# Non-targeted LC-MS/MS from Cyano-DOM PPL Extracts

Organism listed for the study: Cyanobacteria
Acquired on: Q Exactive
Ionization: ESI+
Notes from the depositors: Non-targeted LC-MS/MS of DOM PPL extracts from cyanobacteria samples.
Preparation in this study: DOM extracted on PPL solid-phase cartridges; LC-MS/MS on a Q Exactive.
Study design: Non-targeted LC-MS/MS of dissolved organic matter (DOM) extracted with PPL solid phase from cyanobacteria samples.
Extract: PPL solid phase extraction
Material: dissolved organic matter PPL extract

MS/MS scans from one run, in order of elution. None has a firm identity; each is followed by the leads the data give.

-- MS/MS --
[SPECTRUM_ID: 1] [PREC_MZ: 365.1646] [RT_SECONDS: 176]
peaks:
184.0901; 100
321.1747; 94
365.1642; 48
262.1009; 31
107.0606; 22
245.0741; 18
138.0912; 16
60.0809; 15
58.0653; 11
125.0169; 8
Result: Losses from the precursor: CO2 to 321.1747. Fragments with one fitting formula: 107.0606 C6H7N2+, 60.0809 C3H10N+, 58.0653 C3H8N+. Ranked ion formulas (unconfirmed): C17H25N4O3S+ 0.23.

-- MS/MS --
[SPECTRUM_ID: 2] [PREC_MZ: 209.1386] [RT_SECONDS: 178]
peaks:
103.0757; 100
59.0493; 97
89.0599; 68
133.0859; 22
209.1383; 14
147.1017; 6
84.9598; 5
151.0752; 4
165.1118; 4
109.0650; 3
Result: Likely COCCOCCOCCOCCO (C9H20O5, [M+H]+). Class: Organooxygen compounds. Estimated probability 0.82.
Annotated peaks: m/z 59.0493 C3H7O+ | m/z 89.0599 C4H9O2+ | m/z 103.0757 C5H11O2+ from *CCOCCOC | m/z 133.0859 C6H13O3+ (C3H8O2 lost) | m/z 147.1017 C7H15O3+ from *CCOCCOCCOC | m/z 209.1383 C9H21O5+ (precursor)
Candidates for C9H20O5 [M+H]+, with the chance of each: COCCOCCOCCOCCO 0.82 | not listed 0.18

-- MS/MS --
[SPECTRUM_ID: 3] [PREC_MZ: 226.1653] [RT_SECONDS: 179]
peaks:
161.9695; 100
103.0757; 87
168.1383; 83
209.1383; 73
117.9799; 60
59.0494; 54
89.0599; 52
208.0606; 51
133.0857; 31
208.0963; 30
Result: Ion formula C9H24NO5+; adduct and structure open. Some main peaks are unassigned, so the spectrum may be mixed.

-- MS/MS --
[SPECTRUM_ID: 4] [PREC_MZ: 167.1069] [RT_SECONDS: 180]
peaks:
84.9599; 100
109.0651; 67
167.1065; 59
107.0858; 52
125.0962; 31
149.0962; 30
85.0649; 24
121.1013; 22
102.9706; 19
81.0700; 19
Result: C10H15O2+; most likely C10H14O2 as [M+H]+. No structure assigned. Estimated probability 0.83.
Annotated peaks: m/z 81.0700 C6H9+ (C4H6O2 lost) | m/z 85.0649 C5H9O+ (C5H6O lost) | m/z 107.0858 C8H11+ (C2H4O2 lost) | m/z 109.0651 C7H9O+ (C3H6O lost) | m/z 121.1013 C9H13+ (CH2O2 lost) | m/z 125.0962 C8H13O+ (C2H2O lost) | m/z 149.0962 C10H13O+ (H2O lost) | m/z 167.1065 C10H15O2+ (precursor)

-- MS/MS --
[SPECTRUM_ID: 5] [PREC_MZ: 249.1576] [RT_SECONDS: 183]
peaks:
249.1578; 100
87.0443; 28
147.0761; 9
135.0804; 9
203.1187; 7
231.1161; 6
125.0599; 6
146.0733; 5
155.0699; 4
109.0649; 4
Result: C12H22N2NaO2+; most likely C12H22N2O2 as [M+Na]+. No structure assigned. Another ion of the same compound would help confirm this. Estimated probability 0.75.
Annotated peaks: m/z 87.0443 C4H7O2+ | m/z 109.0649 C7H9O+ | m/z 125.0599 C7H9O2+ | m/z 135.0804 C9H11O+ | m/z 249.1578 C12H22N2NaO2+ (precursor)

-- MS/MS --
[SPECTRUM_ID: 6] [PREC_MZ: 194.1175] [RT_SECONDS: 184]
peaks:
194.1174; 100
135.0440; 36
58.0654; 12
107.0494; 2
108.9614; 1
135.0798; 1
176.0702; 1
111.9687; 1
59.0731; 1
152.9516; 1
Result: Tentatively (4-carboxyphenyl)methyl-trimethylazanium, C[N+](C)(C)Cc1ccc(C(=O)O)cc1 or a related isomer (C11H16NO2, [M]+). Estimated probability 0.52.
Annotated peaks: m/z 58.0654 C3H8N+ | m/z 107.0494 C7H7O+ (C4H9NO lost) | m/z 135.0440 C8H7O2+ (C3H9N lost) | m/z 194.1174 C11H16NO2+ (precursor)
Candidates for C11H16NO2 [M]+, with the chance of each: (4-carboxyphenyl)methyl-trimethylazanium, C[N+](C)(C)Cc1ccc(C(=O)O)cc1 0.35 | (3-carboxyphenyl)methyl-trimethylazanium, C[N+](C)(C)Cc1cccc(C(=O)O)c1 0.06 | not listed 0.59

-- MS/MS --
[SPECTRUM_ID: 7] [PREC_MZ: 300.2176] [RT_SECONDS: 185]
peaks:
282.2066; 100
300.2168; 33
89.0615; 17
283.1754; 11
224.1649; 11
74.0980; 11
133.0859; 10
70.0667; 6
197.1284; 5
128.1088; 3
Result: Best ion formula, uncertain: C16H30NO4+. Another ion of the same compound would help confirm this. Estimated probability 0.53.
Annotated peaks: m/z 224.1649 C13H22NO2+ (C3H8O2 lost) | m/z 282.2066 C16H28NO3+ (H2O lost) | m/z 300.2168 C16H30NO4+ (precursor)

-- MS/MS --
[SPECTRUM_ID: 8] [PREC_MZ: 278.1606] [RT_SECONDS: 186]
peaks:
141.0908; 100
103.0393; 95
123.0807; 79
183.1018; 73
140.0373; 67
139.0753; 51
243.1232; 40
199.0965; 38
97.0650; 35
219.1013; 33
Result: C12H24NO6+; most likely C12H20O6 as [M+NH4]+. No structure assigned. Estimated probability 0.83.
Annotated peaks: m/z 97.0650 C6H9O+ | m/z 103.0393 C4H7O3+ | m/z 123.0807 C8H11O+ | m/z 139.0753 C8H11O2+ | m/z 141.0908 C8H13O2+ | m/z 183.1018 C10H15O3+ (C2H9NO3 lost) | m/z 199.0965 C10H15O4+ (C2H9NO2 lost) | m/z 243.1232 C12H19O5+ (H2O + NH3 lost)

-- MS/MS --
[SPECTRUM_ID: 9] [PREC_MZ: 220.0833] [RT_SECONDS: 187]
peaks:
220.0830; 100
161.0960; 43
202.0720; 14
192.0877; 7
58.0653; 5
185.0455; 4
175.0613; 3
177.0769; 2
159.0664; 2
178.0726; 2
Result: Ion formula C9H10N5O2+; adduct and structure open.

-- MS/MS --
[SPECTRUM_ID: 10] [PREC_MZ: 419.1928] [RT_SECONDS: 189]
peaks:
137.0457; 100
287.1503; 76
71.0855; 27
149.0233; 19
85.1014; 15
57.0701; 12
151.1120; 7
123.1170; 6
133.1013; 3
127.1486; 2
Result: C20H27N4O6+; most likely C20H26N4O6 as [M+H]+. No structure assigned. Estimated probability 0.72.
Annotated peaks: m/z 57.0701 C4H9+ | m/z 71.0855 C5H11+ | m/z 85.1014 C6H13+ | m/z 123.1170 C9H15+ | m/z 137.0457 C5H5N4O+ | m/z 149.0233 C8H5O3+ | m/z 151.1120 C10H15O+ | m/z 287.1503 C15H19N4O2+

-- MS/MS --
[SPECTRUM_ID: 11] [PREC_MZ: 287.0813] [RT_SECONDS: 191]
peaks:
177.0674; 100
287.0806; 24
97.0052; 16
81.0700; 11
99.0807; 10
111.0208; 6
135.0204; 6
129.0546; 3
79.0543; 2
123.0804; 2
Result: Likely CCC1(COP(C)(=O)OC)COP(C)(=O)OC1 (C9H20O6P2, [M+H]+). Class: Organooxygen compounds. Estimated probability 0.78.
Annotated peaks: m/z 81.0700 C6H9+ | m/z 97.0052 CH6O3P+ | m/z 99.0807 C6H11O+ | m/z 111.0208 C2H8O3P+ | m/z 135.0204 C4H8O3P+ | m/z 177.0674 C7H14O3P+ from *CC1(CC)COP(C)(=O)OC1 | m/z 287.0806 C9H21O6P2+ (precursor)
Candidates for C9H20O6P2 [M+H]+, with the chance of each: CCC1(COP(C)(=O)OC)COP(C)(=O)OC1 0.78 | not listed 0.22

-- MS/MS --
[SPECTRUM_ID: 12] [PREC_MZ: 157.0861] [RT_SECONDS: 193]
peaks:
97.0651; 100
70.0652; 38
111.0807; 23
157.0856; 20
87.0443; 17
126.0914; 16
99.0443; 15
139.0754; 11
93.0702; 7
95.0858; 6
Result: Losses from the precursor: H2O to 139.0754, CH2O2 to 111.0807, C2H4O2 to 97.0651. Fragments with one fitting formula: 111.0807 C7H11O+, 99.0443 C5H7O2+, 97.0651 C6H9O+, 95.0858 C7H11+, 93.0702 C7H9+, 87.0443 C4H7O2+.

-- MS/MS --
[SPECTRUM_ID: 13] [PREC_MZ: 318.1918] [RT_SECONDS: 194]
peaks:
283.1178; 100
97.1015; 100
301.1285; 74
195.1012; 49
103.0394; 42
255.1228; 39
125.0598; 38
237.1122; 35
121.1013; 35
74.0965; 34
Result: Best ion formula, uncertain: C15H28NO6+. Estimated probability 0.89.
Annotated peaks: m/z 97.1015 C7H13+ | m/z 103.0394 C4H7O3+ | m/z 121.1013 C9H13+ | m/z 125.0598 C7H9O2+ | m/z 237.1122 C13H17O4+ (C2H11NO2 lost) | m/z 255.1228 C13H19O5+ (C2H9NO lost)

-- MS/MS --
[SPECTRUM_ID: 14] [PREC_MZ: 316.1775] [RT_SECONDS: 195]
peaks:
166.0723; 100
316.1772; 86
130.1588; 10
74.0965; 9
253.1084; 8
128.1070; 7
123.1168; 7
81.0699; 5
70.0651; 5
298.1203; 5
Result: Fragments with one fitting formula: 166.0723 C6H8N5O+, 130.1588 C8H20N+, 128.1070 C7H14NO+, 123.1168 C9H15+, 81.0699 C6H9+, 74.0965 C4H12N+. Ranked ion formulas (unconfirmed): C16H22N5O2+ 0.38.

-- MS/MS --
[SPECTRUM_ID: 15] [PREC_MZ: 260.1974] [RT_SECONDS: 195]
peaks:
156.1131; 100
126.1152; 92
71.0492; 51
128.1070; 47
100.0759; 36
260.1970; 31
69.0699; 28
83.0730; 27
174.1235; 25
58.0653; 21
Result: Ranked ion formulas (unconfirmed): C12H26N3O3+ 0.51. The first would be C12H25N3O3 as [M+H]+. If C12H26N3O3+: assigned ions: 174.1235 C7H16N3O2+, 156.1131 C7H14N3O+, 128.1070 C7H14NO+, 100.0759 C5H10NO+, 71.0492 C4H7O+, 69.0699 C5H9+, 58.0653 C3H8N+.

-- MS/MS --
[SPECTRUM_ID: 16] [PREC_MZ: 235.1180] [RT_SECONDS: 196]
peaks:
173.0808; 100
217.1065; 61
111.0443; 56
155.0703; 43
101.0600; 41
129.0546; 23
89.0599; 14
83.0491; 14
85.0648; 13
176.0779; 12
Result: [M+H]+ of C10H18O6; best candidate, uncertain: 6-[2-(2-hydroxyethoxy)ethoxy]-6-oxohexanoic acid, O=C(O)CCCCC(=O)OCCOCCO. Estimated probability 0.50.
Annotated peaks: m/z 83.0491 C5H7O+ | m/z 85.0648 C5H9O+ | m/z 89.0599 C4H9O2+ | m/z 101.0600 C5H9O2+ | m/z 111.0443 C6H7O2+ | m/z 129.0546 C6H9O3+ | m/z 155.0703 C8H11O3+ (C2H8O3 lost) | m/z 173.0808 C8H13O4+ (C2H6O2 lost) | m/z 217.1065 C10H17O5+ (H2O lost)
Candidates for C10H18O6 [M+H]+, with the chance of each: 6-[2-(2-hydroxyethoxy)ethoxy]-6-oxohexanoic acid, O=C(O)CCCCC(=O)OCCOCCO 0.50 | bis(2-hydroxyethyl) hexanedioate, O=C(CCCCC(=O)OCCO)OCCO 0.18 | not listed 0.32

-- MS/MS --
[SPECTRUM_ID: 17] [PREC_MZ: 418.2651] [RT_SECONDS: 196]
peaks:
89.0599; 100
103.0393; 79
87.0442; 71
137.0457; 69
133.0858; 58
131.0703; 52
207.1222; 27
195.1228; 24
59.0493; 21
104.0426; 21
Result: C17H40NO10+; most likely C17H36O10 as [M+NH4]+. No structure assigned. Estimated probability 0.88.
Annotated peaks: m/z 59.0493 C3H7O+ | m/z 87.0442 C4H7O2+ | m/z 89.0599 C4H9O2+ | m/z 103.0393 C4H7O3+ | m/z 131.0703 C6H11O3+ | m/z 133.0858 C6H13O3+ | m/z 195.1228 C8H19O5+ | m/z 207.1222 C9H19O5+

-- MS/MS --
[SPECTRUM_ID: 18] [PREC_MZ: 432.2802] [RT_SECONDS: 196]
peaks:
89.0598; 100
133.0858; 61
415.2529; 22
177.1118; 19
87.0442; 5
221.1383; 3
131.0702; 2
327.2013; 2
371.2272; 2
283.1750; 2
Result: Likely Nonaethylene glycol, OCCOCCOCCOCCOCCOCCOCCOCCOCCO (C18H38O10, [M+NH4]+). Class: Organooxygen compounds. Estimated probability 0.88.
Annotated peaks: m/z 87.0442 C4H7O2+ | m/z 89.0598 C4H9O2+ from *CCOCCO | m/z 133.0858 C6H13O3+ from *CCOCCOCCO | m/z 177.1118 C8H17O4+ from *CCOCCOCCOCCO | m/z 415.2529 C18H39O10+ (NH3 lost)
Candidates for C18H38O10 [M+NH4]+, with the chance of each: Nonaethylene glycol, OCCOCCOCCOCCOCCOCCOCCOCCOCCO 0.88 | not listed 0.12

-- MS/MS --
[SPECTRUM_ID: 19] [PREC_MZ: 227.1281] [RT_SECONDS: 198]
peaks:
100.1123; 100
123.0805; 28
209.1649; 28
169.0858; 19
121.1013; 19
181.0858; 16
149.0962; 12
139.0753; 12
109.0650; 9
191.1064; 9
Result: C12H19O4+; most likely C12H18O4 as [M+H]+. No structure assigned.

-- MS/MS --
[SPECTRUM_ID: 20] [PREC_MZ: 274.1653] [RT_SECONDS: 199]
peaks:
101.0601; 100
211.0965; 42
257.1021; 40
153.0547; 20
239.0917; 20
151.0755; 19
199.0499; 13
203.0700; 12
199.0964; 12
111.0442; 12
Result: Best ion formula, uncertain: C13H24NO5+. Estimated probability 0.62.
Annotated peaks: m/z 101.0601 C5H9O2+ | m/z 111.0442 C6H7O2+ | m/z 199.0964 C10H15O4+ (C3H9NO lost) | m/z 211.0965 C11H15O4+ (C2H9NO lost)

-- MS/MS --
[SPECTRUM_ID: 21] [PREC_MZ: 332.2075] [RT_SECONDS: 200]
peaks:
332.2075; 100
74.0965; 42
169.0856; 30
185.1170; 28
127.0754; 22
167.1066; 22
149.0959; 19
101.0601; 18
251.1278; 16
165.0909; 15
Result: Ion formula C16H30NO6+; adduct and structure open. A better scan would help confirm this. Estimated probability 0.92.
Annotated peaks: m/z 101.0601 C5H9O2+ | m/z 127.0754 C7H11O2+ | m/z 149.0959 C10H13O+ | m/z 165.0909 C10H13O2+ | m/z 167.1066 C10H15O2+ | m/z 169.0856 C9H13O3+ | m/z 185.1170 C10H17O3+ | m/z 251.1278 C14H19O4+ (C2H11NO2 lost) | m/z 332.2075 C16H30NO6+ (precursor)

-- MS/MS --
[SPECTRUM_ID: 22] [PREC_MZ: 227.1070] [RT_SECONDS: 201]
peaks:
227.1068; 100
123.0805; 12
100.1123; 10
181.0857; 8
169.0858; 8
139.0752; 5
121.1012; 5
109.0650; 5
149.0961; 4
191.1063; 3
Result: Best ion formula, uncertain: C15H15O2+.

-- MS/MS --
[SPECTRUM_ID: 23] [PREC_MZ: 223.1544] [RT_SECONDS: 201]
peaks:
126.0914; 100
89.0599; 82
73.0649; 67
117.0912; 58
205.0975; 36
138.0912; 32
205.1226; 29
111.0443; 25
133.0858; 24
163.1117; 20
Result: Fragments with one fitting formula: 138.0912 C8H12NO+, 133.0858 C6H13O3+, 126.0914 C7H12NO+, 117.0912 C6H13O2+, 89.0599 C4H9O2+, 73.0649 C4H9O+. Commonly read as 133.0858 (polyethylene glycol unit), 89.0599 (polyethylene glycol unit), though other structures fit.

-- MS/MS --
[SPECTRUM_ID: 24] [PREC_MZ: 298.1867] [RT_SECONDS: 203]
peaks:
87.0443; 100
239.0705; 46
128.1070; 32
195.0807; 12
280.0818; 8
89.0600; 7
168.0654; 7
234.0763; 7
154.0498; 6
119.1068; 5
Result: Ion formula C12H28NO7+; adduct and structure open. A better scan would help confirm this. Estimated probability 0.96.
Annotated peaks: m/z 87.0443 C4H7O2+ | m/z 89.0600 C4H9O2+ | m/z 119.1068 C6H15O2+ | m/z 154.0498 C7H8NO3+

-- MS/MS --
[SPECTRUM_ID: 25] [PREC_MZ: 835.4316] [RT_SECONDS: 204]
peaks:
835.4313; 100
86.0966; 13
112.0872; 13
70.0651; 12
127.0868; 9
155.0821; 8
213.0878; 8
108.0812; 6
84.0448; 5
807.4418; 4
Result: Fragments with one fitting formula: 155.0821 C7H11N2O2+, 127.0868 C6H11N2O+, 112.0872 C5H10N3+, 108.0812 C7H10N+, 86.0966 C5H12N+, 84.0448 C4H6NO+, 70.0651 C4H8N+. Commonly read as 86.0966 (leucine or isoleucine immonium), 84.0448 (glutamate or glutamine fragment), 70.0651 (proline immonium), though other structures fit.

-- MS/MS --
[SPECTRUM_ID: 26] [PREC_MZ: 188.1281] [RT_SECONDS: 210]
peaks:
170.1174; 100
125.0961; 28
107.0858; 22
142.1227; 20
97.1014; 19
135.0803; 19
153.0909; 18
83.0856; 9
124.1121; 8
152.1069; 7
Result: [M+H]+ of C9H17NO3; best candidate, uncertain: 9-amino-9-oxononanoic acid, NC(=O)CCCCCCCC(=O)O. Class: Fatty Acyls. Estimated probability 0.53.
Annotated peaks: m/z 83.0856 C6H11+ | m/z 97.1014 C7H13+ (C2H5NO3 lost) | m/z 107.0858 C8H11+ (CH7NO3 lost) | m/z 124.1121 C8H14N+ (CH2O2 + H2O lost) | m/z 125.0961 C8H13O+ (CH5NO2 lost) | m/z 135.0803 C9H11O+ (2 H2O + NH3 lost) | m/z 142.1227 C8H16NO+ (CH2O2 lost) | m/z 152.1069 C9H14NO+ (2 H2O lost) | m/z 153.0909 C9H13O2+ (H2O + NH3 lost) | m/z 170.1174 C9H16NO2+ (H2O lost)
Candidates for C9H17NO3 [M+H]+, with the chance of each: 9-amino-9-oxononanoic acid, NC(=O)CCCCCCCC(=O)O 0.53 | 8-amino-7-oxononanoic acid, CC(N)C(=O)CCCCCC(=O)O 0.07 | 8-amino-2-methyl-8-oxooctanoic acid, CC(CCCCCC(N)=O)C(=O)O 0.05 | not listed 0.35

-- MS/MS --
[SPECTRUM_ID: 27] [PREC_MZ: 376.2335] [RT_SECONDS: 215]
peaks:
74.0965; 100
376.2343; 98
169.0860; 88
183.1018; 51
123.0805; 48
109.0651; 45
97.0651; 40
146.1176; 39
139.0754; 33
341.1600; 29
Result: Best ion formula, uncertain: C18H34NO7+. Estimated probability 0.76.
Annotated peaks: m/z 97.0651 C6H9O+ | m/z 109.0651 C7H9O+ | m/z 123.0805 C8H11O+ | m/z 139.0754 C8H11O2+ | m/z 169.0860 C9H13O3+ | m/z 183.1018 C10H15O3+ | m/z 376.2343 C18H34NO7+ (precursor)

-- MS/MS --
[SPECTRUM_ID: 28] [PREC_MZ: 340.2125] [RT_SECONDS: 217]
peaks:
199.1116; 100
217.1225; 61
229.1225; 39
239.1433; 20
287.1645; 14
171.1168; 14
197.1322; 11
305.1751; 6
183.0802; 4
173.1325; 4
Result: Best ion formula, uncertain: C18H30NO5+. Some main peaks are unassigned, so the spectrum may be mixed.

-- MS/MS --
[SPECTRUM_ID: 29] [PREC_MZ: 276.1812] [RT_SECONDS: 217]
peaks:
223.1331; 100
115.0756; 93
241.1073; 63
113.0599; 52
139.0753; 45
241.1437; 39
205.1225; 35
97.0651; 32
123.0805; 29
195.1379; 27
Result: C13H26NO5+; most likely C13H22O5 as [M+NH4]+. No structure assigned. Estimated probability 0.87.
Annotated peaks: m/z 97.0651 C6H9O+ | m/z 113.0599 C6H9O2+ | m/z 115.0756 C6H11O2+ | m/z 123.0805 C8H11O+ | m/z 139.0753 C8H11O2+ | m/z 195.1379 C12H19O2+ (CH7NO3 lost) | m/z 205.1225 C13H17O2+ (H9NO3 lost) | m/z 223.1331 C13H19O3+ (2 H2O + NH3 lost) | m/z 241.1437 C13H21O4+ (H2O + NH3 lost)

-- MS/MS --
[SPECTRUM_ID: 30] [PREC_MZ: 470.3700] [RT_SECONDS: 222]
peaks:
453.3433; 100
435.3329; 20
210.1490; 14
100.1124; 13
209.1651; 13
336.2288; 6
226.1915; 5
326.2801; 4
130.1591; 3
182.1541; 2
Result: [M+NH4]+ of C24H44N4O4; best candidate, uncertain: O=C1CCCCC(=O)NCCCCCCNC(=O)CCCCC(=O)NCCCCCCN1. Class: Lactams. Estimated probability 0.68.
Annotated peaks: m/z 100.1124 C6H14N+ | m/z 209.1651 C12H21N2O+ | m/z 210.1490 C12H20NO2+ | m/z 226.1915 C12H24N3O+ | m/z 326.2801 C18H36N3O2+ | m/z 435.3329 C24H43N4O3+ (H2O + NH3 lost) | m/z 453.3433 C24H45N4O4+ (NH3 lost)
Candidates for C24H44N4O4 [M+NH4]+, with the chance of each: O=C1CCCCC(=O)NCCCCCCNC(=O)CCCCC(=O)NCCCCCCN1 0.68 | not listed 0.32
